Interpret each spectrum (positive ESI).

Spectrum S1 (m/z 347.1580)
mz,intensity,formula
81.070,2,C6H9+
81.075,2,
95.086,3,C7H11+
107.049,2,C7H7O+
135.117,2,C10H15+
145.102,2,C11H13+
148.073,7,C7H11NNaO+
159.117,3,C12H15+
204.063,40,C9H11NNaO3+
215.087,2,
233.782,2,
251.180,2,
304.331,2,
329.214,2,
347.158,100,precursor
What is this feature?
Ion formula probably C16H24N2NaO5+. A better scan would help confirm this. (p = 0.72). RT = 188 s

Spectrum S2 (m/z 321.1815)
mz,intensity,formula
55.055,7,C4H7+
83.086,17,C6H11+
108.081,5,C7H10N+
126.091,34,C7H12NO+
150.092,4,
178.086,17,C10H12NO2+
196.097,100,C10H14NO3+
197.101,7,
261.160,5,C15H21N2O2+
303.168,4,
321.181,48,precursor
What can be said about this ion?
Ion formula probably C17H25N2O4+. (p = 0.81). RT = 188 s

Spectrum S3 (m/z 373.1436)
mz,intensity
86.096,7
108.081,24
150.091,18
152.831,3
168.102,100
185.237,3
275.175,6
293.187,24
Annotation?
Candidate ion formulas, none certain: C16H25N2O6S+ (89% of fragment height). Precursor loses SO3 to 293.187. Fragments with one fitting formula: 150.091 C9H12NO+, 108.081 C7H10N+, 86.096 C5H12N+. RT = 189 s

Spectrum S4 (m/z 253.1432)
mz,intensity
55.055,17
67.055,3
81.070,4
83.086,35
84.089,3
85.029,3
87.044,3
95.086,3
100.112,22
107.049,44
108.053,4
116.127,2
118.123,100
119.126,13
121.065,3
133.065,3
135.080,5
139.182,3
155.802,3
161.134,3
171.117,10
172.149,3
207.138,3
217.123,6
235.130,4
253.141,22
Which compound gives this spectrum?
The ion is C14H21O4+. A better scan would help confirm this. RT = 189 s

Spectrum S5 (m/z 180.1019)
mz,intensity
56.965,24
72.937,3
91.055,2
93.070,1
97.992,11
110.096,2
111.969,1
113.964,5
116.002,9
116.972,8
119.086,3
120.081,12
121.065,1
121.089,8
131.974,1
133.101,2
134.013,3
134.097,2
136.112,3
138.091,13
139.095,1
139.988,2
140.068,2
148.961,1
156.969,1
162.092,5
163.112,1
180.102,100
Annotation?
The ion is C10H14NO2+. A better scan would help confirm this. RT = 190 s

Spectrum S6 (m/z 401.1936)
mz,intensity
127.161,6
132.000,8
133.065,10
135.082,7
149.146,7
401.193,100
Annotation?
Ion formula probably C21H30NaO6+. A better scan would help confirm this. RT = 191 s

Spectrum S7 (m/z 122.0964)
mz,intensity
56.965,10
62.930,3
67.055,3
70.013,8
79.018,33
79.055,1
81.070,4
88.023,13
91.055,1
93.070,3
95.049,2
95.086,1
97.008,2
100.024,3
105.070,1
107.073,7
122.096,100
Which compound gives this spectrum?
Ion C8H12N+, likely [M+H]+ of C8H11N; structure open. RT = 191 s

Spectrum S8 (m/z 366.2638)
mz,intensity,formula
67.083,3,
81.971,3,
82.106,3,
91.054,5,C7H7+
105.070,4,C8H9+
127.101,3,
133.101,3,C10H13+
188.957,3,
226.180,4,C13H24NO2+
226.824,3,
240.264,3,
244.189,4,
312.232,14,C21H30NO+
330.244,7,C21H32NO2+
348.254,17,C21H34NO3+
366.265,100,precursor
Which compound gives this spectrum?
Ion C21H36NO4+, likely [M+H]+ of C21H35NO4; structure open. (p = 0.73). RT = 191 s

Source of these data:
Organism or sample type: Rattus norvegicus
Acquired on: Q Exactive
Preparation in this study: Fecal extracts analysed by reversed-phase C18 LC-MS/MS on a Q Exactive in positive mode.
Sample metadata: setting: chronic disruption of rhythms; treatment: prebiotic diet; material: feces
Title: ONR Primary - Rat - fecal
